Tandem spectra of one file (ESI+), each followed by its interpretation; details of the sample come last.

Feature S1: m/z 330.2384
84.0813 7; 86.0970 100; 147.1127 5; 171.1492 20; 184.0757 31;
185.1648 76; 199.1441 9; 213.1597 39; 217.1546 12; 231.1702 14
Small ions: 147.1127 C6H15N2O2+, 86.0970 C5H12N+, 84.0813 C5H10N+. Ranked ion formulas (unconfirmed): C16H32N3O4+ (score 0.39, explains 89%). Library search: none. Observed at 3.6 min.

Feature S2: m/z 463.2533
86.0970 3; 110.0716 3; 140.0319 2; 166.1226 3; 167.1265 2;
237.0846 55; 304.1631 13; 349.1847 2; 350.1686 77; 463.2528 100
Ion C21H36N4NaO6+, likely [M+Na]+ of C21H36N4O6; structure open. Estimated probability 0.86. Observed at 3.9 min.
Annotated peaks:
m/z 463.2528 C21H36N4NaO6+ precursor
m/z 350.1686 C15H25N3NaO5+
m/z 304.1631 C14H23N3NaO3+
m/z 237.0846 C9H14N2NaO4+
m/z 110.0716 C5H8N3+

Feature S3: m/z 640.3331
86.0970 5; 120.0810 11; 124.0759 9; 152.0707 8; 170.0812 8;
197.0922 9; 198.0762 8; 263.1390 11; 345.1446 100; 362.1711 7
Small ions: 170.0812 C8H12NO3+, 152.0707 C8H10NO2+, 124.0759 C7H10NO+, 120.0810 C8H10N+, 86.0970 C5H12N+. No formula scored well. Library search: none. Observed at 3.7 min.

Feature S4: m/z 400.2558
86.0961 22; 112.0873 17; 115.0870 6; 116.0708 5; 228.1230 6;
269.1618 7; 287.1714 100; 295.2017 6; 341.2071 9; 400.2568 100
Ion formula probably C18H34N5O5+. Class: Carboxylic acids and derivatives. Estimated probability 0.83. Observed at 4.0 min.
Annotated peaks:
m/z 400.2568 C18H34N5O5+ precursor
m/z 341.2071 C17H29N2O5+
m/z 295.2017 C16H27N2O3+
m/z 287.1714 C12H23N4O4+
m/z 269.1618 C12H21N4O3+
m/z 228.1230 C11H18NO4+
m/z 116.0708 C5H10NO2+
m/z 115.0870 C5H11N2O+
m/z 112.0873 C5H10N3+
m/z 86.0961 C5H12N+

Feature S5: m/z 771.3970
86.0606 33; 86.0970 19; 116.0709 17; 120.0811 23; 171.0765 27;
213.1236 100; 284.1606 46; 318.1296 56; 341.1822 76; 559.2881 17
Small ions: 171.0765 C7H11N2O3+, 120.0811 C8H10N+, 116.0709 C5H10NO2+, 86.0970 C5H12N+, 86.0606 C4H8NO+. Possible markers: 120.0811 (phenylalanine immonium), 86.0970 (leucine or isoleucine immonium). No formula scored well. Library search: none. Observed at 3.6 min.

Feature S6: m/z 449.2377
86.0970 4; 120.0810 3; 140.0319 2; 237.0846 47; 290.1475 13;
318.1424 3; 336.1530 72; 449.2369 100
Ion C20H34N4NaO6+, likely [M+Na]+ of C20H34N4O6; structure open. Estimated probability 0.80. Observed at 3.7 min.
Annotated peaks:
m/z 449.2369 C20H34N4NaO6+ precursor
m/z 336.1530 C14H23N3NaO5+
m/z 290.1475 C13H21N3NaO3+
m/z 237.0846 C9H14N2NaO4+
m/z 86.0970 C5H12N+

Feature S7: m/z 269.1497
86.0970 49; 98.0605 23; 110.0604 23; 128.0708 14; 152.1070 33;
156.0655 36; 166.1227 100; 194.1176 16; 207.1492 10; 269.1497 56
Ion C13H21N2O4+, likely [M+H]+ of C13H20N2O4; structure open. This scan alone may not settle the call. Estimated probability 0.70. Observed at 3.9 min.
Annotated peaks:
m/z 269.1497 C13H21N2O4+ precursor
m/z 207.1492 C12H19N2O+
m/z 194.1176 C11H16NO2+
m/z 166.1227 C10H16NO+
m/z 156.0655 C7H10NO3+
m/z 152.1070 C9H14NO+
m/z 128.0708 C6H10NO2+
m/z 110.0604 C6H8NO+
m/z 98.0605 C5H8NO+
m/z 86.0970 C5H12N+

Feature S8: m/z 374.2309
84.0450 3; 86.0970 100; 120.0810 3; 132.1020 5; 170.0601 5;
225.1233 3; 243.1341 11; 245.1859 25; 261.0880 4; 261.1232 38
Ion C17H32N3O6+, likely [M+H]+ of C17H31N3O6; structure open. Class: Carboxylic acids and derivatives. Estimated probability 0.89. Observed at 3.8 min.
Chance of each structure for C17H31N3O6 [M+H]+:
CC(C)CC(NC(=O)C(CC(C)C)NC(=O)CCC(N)C(=O)O)C(=O)O (44%)
CCCCC(NC(=O)C(CC(C)C)NC(=O)CCC(N)C(=O)O)C(=O)O (4%)
something else (52%)
Annotated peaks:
m/z 261.1232 C14H17N2O3+
m/z 245.1859 C12H25N2O3+
m/z 243.1341 C11H19N2O4+
m/z 170.0601 C11H8NO+
m/z 132.1020 C6H14NO2+
m/z 86.0970 C5H12N+

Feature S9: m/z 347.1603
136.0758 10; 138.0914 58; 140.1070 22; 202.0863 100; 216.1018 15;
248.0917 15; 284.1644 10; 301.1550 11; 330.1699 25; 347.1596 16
Ion C18H23N2O5+, likely [M+H]+ of C18H22N2O5; structure open. Estimated probability 0.76. Observed at 4.0 min.
Annotated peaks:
m/z 347.1596 C18H23N2O5+ precursor
m/z 301.1550 C17H21N2O3+
m/z 248.0917 C13H14NO4+
m/z 216.1018 C13H14NO2+
m/z 202.0863 C12H12NO2+
m/z 140.1070 C8H14NO+
m/z 138.0914 C8H12NO+
m/z 136.0758 C8H10NO+

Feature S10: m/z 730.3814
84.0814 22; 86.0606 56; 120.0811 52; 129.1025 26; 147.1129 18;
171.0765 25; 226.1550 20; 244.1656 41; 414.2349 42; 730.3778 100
Small ions: 171.0765 C7H11N2O3+, 147.1129 C6H15N2O2+, 129.1025 C6H13N2O+, 120.0811 C8H10N+, 86.0606 C4H8NO+, 84.0814 C5H10N+. Possible markers: 120.0811 (phenylalanine immonium), 84.0814 (lysine or pipecolate immonium). No formula scored well. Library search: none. Observed at 3.8 min.

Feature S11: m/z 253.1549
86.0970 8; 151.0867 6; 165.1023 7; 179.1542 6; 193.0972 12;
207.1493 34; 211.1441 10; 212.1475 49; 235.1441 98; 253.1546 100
Ion C13H21N2O3+, likely [M+H]+ of C13H20N2O3; structure open. Estimated probability 0.78. Observed at 4.0 min.
Annotated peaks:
m/z 253.1546 C13H21N2O3+ precursor
m/z 235.1441 C13H19N2O2+
m/z 211.1441 C11H19N2O2+
m/z 207.1493 C12H19N2O+
m/z 193.0972 C10H13N2O2+
m/z 179.1542 C11H19N2+
m/z 165.1023 C9H13N2O+
m/z 151.0867 C8H11N2O+
m/z 86.0970 C5H12N+

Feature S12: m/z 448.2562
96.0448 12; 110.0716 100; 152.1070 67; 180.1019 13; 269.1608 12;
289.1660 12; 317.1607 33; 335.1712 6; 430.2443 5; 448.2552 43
Small ions: 152.1070 C9H14NO+, 96.0448 C5H6NO+. No formula scored well. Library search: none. Observed at 3.6 min.

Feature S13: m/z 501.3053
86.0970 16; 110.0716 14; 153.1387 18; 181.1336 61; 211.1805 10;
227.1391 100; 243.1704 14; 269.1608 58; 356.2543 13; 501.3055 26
Small ions: 153.1387 C9H17N2+, 86.0970 C5H12N+. Possible markers: 86.0970 (leucine or isoleucine immonium). No formula scored well. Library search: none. Observed at 3.8 min.

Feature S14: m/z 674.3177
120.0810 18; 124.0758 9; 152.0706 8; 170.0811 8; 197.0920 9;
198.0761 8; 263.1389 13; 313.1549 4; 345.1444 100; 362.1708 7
Small ions: 152.0706 C8H10NO2+, 124.0758 C7H10NO+, 120.0810 C8H10N+. Possible markers: 120.0810 (phenylalanine immonium). No formula scored well. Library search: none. Observed at 3.7 min.

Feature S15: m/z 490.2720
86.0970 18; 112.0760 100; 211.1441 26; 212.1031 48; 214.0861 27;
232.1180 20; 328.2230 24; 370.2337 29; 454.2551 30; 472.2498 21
Small ions: 112.0760 C6H10NO+, 86.0970 C5H12N+. Possible markers: 86.0970 (leucine or isoleucine immonium). No formula scored well. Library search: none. Observed at 3.9 min.

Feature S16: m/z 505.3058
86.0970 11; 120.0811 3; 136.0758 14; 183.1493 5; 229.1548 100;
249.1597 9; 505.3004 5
Ranked ion formulas (unconfirmed): C31H41N2O4+ (score 0.64, explains 100%). The first would be C31H40N2O4 as [M+H]+. Assuming C31H41N2O4+: fragment formulas: 249.1597 C14H21N2O2+, 229.1548 C11H21N2O3+, 183.1493 C10H19N2O+, 136.0758 C8H10NO+, 86.0970 C5H12N+. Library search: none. Observed at 3.6 min.

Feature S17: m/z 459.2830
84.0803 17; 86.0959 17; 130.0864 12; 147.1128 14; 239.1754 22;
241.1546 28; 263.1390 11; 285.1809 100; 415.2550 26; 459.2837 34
Small ions: 147.1128 C6H15N2O2+, 130.0864 C6H12NO2+, 86.0959 C5H12N+, 84.0803 C5H10N+. Possible markers: 86.0959 (leucine or isoleucine immonium), 84.0803 (lysine or pipecolate immonium). No formula scored well. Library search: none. Observed at 3.6 min.

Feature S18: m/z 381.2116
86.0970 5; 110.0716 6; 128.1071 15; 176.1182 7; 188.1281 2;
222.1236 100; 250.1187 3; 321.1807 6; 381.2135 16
Small ions: 128.1071 C7H14NO+. Ranked ion formulas (unconfirmed): C18H29N4O5+ (score 0.14, explains 100%). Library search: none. Observed at 3.6 min.

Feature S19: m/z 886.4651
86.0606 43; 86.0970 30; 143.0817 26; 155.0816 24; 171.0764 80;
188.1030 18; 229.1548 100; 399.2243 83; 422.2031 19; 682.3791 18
Small ions: 171.0764 C7H11N2O3+, 155.0816 C7H11N2O2+, 143.0817 C6H11N2O2+, 86.0970 C5H12N+, 86.0606 C4H8NO+. Possible markers: 86.0970 (leucine or isoleucine immonium). No formula scored well. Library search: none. Observed at 3.9 min.

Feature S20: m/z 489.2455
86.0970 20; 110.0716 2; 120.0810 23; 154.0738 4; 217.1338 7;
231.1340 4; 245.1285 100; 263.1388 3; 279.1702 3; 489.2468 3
Possibly a dimer of the ion at 245.1285. Small ions: 120.0810 C8H10N+, 86.0970 C5H12N+. Possible markers: 120.0810 (phenylalanine immonium), 86.0970 (leucine or isoleucine immonium). No formula scored well. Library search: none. Observed at 3.7 min.

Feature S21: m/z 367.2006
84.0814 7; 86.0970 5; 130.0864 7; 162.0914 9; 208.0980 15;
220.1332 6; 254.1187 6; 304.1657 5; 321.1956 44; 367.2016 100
Ion formula probably C22H27N2O3+. Estimated probability 0.79. Observed at 3.9 min.
Annotated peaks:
m/z 367.2016 C22H27N2O3+ precursor
m/z 321.1956 C21H25N2O+
m/z 254.1187 C16H16NO2+
m/z 220.1332 C13H18NO2+
m/z 162.0914 C10H12NO+
m/z 130.0864 C6H12NO2+
m/z 86.0970 C5H12N+
m/z 84.0814 C5H10N+

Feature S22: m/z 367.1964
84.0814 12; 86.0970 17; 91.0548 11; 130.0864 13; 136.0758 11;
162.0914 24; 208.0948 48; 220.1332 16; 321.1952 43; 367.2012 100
Small ions: 136.0758 C8H10NO+, 130.0864 C6H12NO2+, 91.0548 C7H7+, 86.0970 C5H12N+, 84.0814 C5H10N+. Possible markers: 136.0758 (tyrosine immonium), 91.0548 (benzyl or tropylium), 86.0970 (leucine or isoleucine immonium). No formula scored well. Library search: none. Observed at 3.9 min.

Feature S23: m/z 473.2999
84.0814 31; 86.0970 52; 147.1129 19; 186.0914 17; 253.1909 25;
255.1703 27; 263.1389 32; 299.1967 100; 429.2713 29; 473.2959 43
Small ions: 147.1129 C6H15N2O2+, 86.0970 C5H12N+, 84.0814 C5H10N+. Possible markers: 86.0970 (leucine or isoleucine immonium), 84.0814 (lysine or pipecolate immonium). Ranked ion formulas (unconfirmed): C27H41N2O5+ (score 0.15, explains 94%). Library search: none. Observed at 3.9 min.

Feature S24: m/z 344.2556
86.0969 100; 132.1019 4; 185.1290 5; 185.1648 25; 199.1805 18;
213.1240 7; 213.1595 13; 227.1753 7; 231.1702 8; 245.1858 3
[M+H]+ of C17H33N3O4; a weak lead is Val-Leu-Ile, CCC(C)C(NC(=O)C(CC(C)C)NC(=O)C(N)C(C)C)C(=O)O or something close to it. Class: Polypeptides. Estimated probability 0.51. Observed at 3.9 min.
Annotated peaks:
m/z 231.1702 C11H23N2O3+
m/z 227.1753 C12H23N2O2+
m/z 213.1595 C11H21N2O2+
m/z 213.1240 C10H17N2O3+
m/z 199.1805 C11H23N2O+
m/z 185.1648 C10H21N2O+
m/z 185.1290 C9H17N2O2+
m/z 86.0969 C5H12N+

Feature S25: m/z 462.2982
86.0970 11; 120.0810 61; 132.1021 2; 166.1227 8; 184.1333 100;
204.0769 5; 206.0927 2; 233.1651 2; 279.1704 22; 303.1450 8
Small ions: 166.1227 C10H16NO+, 120.0810 C8H10N+, 86.0970 C5H12N+. Possible markers: 120.0810 (phenylalanine immonium). No formula scored well. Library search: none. Observed at 3.6 min.

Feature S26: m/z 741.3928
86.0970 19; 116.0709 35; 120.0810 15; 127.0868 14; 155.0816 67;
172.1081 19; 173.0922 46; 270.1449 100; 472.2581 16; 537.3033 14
Small ions: 173.0922 C7H13N2O3+, 172.1081 C7H14N3O2+, 155.0816 C7H11N2O2+, 127.0868 C6H11N2O+, 120.0810 C8H10N+, 116.0709 C5H10NO2+, 86.0970 C5H12N+. Possible markers: 120.0810 (phenylalanine immonium), 86.0970 (leucine or isoleucine immonium). No formula scored well. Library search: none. Observed at 3.7 min.

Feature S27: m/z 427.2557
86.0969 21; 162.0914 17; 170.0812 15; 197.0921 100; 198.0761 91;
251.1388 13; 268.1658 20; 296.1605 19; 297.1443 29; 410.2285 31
Mass differences fit NH3 to 410.2285. Small ions: 170.0812 C8H12NO3+, 86.0969 C5H12N+. Possible markers: 86.0969 (leucine or isoleucine immonium). No formula scored well. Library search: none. Observed at 4.0 min.

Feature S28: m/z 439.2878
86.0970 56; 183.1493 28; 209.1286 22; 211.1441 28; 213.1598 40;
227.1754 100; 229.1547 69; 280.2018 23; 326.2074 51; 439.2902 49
Small ions: 86.0970 C5H12N+. Possible markers: 86.0970 (leucine or isoleucine immonium). No formula scored well. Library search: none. Observed at 3.8 min.

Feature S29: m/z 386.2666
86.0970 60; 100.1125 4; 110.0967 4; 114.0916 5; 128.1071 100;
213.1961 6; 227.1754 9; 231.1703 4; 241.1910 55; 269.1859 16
Ion C19H36N3O5+, likely [M+H]+ of C19H35N3O5; structure open. Estimated probability 0.74. Observed at 4.0 min.
Annotated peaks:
m/z 269.1859 C14H25N2O3+
m/z 241.1910 C13H25N2O2+
m/z 227.1754 C12H23N2O2+
m/z 213.1961 C12H25N2O+
m/z 128.1071 C7H14NO+
m/z 114.0916 C6H12NO+
m/z 110.0967 C7H12N+
m/z 86.0970 C5H12N+

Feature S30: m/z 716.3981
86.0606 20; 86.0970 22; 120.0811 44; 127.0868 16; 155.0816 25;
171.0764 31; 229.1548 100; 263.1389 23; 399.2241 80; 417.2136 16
Small ions: 171.0764 C7H11N2O3+, 155.0816 C7H11N2O2+, 127.0868 C6H11N2O+, 120.0811 C8H10N+, 86.0970 C5H12N+, 86.0606 C4H8NO+. Possible markers: 120.0811 (phenylalanine immonium), 86.0970 (leucine or isoleucine immonium). No formula scored well. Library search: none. Observed at 3.7 min.

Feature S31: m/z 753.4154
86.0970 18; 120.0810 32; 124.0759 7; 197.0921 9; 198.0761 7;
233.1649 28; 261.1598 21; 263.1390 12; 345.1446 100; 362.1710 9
Small ions: 124.0759 C7H10NO+, 120.0810 C8H10N+, 86.0970 C5H12N+. Possible markers: 120.0810 (phenylalanine immonium), 86.0970 (leucine or isoleucine immonium). No formula scored well. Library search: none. Observed at 3.7 min.

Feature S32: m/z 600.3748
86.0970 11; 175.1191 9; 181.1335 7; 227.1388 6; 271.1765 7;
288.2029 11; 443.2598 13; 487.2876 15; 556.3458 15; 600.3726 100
Small ions: 86.0970 C5H12N+. Possible markers: 86.0970 (leucine or isoleucine immonium). No formula scored well. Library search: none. Observed at 4.0 min.

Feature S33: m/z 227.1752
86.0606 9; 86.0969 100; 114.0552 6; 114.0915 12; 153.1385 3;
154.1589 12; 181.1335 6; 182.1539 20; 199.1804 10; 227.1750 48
Ion C12H23N2O2+, likely [M+H]+ of C12H22N2O2; structure open. Class: Carboxylic acids and derivatives. Estimated probability 0.77. Observed at 4.0 min.
Chance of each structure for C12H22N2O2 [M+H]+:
Cyclo(L-leucyl-leucyl), CC(C)CC1NC(=O)C(CC(C)C)NC1=O (42%)
Cyclo-(Leu-Ile), CCC(C)C1N=C(O)C(CC(C)C)N=C1O (10%)
cyclo(L-isoleucyl-isoleucyl), CCC(C)C1NC(=O)C(C(C)CC)NC1=O (6%)
something else (42%)
Annotated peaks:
m/z 227.1750 C12H23N2O2+ precursor
m/z 199.1804 C11H23N2O+
m/z 182.1539 C11H20NO+
m/z 181.1335 C10H17N2O+
m/z 154.1589 C10H20N+
m/z 114.0915 C6H12NO+
m/z 114.0552 C5H8NO2+
m/z 86.0969 C5H12N+
m/z 86.0606 C4H8NO+

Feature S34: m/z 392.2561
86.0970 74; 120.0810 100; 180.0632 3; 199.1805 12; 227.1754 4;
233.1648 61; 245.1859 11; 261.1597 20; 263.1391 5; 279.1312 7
[M+H]+ of C21H33N3O4; a weak lead is Leu-Ile-Phe, CCC(C)C(NC(=O)C(N)CC(C)C)C(=O)NC(Cc1ccccc1)C(=O)O or something close to it. Class: Polypeptides. Estimated probability 0.52. Observed at 3.9 min.
Chance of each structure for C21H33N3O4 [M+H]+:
Leu-Leu-Phe, CC(C)CC(N)C(=O)NC(CC(C)C)C(=O)NC(Cc1ccccc1)C(=O)O (14%)
Ile-Leu-Phe, CCC(C)C(N)C(=O)NC(CC(C)C)C(=O)NC(Cc1ccccc1)C(=O)O (5%)
Ile-Ile-Phe, CCC(C)C(N)C(=O)NC(C(=O)NC(Cc1ccccc1)C(=O)O)C(C)CC (4%)
Leu-Ile-Phe, CCC(C)C(NC(=O)C(N)CC(C)C)C(=O)NC(Cc1ccccc1)C(=O)O (3%)
something else (74%)
Annotated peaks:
m/z 263.1391 C14H19N2O3+
m/z 261.1597 C15H21N2O2+
m/z 245.1859 C12H25N2O3+
m/z 233.1648 C14H21N2O+
m/z 227.1754 C12H23N2O2+
m/z 199.1805 C11H23N2O+
m/z 120.0810 C8H10N+
m/z 86.0970 C5H12N+

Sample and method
Mass spectrometer: Q Exactive
Medium: iron-supplemented medium
Run type: medium control
Extract: PPL SPE, not acidified
Title: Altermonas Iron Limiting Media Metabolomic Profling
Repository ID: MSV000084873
